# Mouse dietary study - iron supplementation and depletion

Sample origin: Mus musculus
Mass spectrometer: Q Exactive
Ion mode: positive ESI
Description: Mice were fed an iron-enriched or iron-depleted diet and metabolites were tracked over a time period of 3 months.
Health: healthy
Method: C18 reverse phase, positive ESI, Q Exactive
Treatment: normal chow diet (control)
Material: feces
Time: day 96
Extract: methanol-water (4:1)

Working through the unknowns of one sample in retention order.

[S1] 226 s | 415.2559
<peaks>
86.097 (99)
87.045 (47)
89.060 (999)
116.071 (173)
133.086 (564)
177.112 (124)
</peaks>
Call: Likely Nonaethylene glycol, OCCOCCOCCOCCOCCOCCOCCOCCOCCO (C18H38O10, [M+H]+).
Annotated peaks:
- 87.045 = C4H7O2+
- 89.060 = C4H9O2+ (piece *CCOCCO)
- 133.086 = C6H13O3+ (piece *CCOCCOCCO)
- 177.112 = C8H17O4+ (piece *CCOCCOCCOCCO)
Structure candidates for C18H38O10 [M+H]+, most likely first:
- Nonaethylene glycol, OCCOCCOCCOCCOCCOCCOCCOCCOCCO (73%)
- other (27%)

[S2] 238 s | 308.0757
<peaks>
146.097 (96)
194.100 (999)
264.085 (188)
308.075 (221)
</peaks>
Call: Ion C13H19NNaO2S2+, likely [M+Na]+ of C13H19NO2S2; structure open. Likely class: Carboxylic acids and derivatives.
Annotated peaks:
- 146.097 = C10H12N+
- 194.100 = C11H16NS+
- 264.085 = C12H19NNaS2+
- 308.075 = precursor
Structure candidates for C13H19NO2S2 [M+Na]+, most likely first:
- CSCCC(NCc1ccc(SC)cc1)C(=O)O (18%)
- other (82%)

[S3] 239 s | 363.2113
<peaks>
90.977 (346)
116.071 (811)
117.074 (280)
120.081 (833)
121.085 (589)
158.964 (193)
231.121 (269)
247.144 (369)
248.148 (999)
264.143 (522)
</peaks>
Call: Composition C19H28N3O4+; not identified further. What was isolated is the M+1 isotope of that ion.
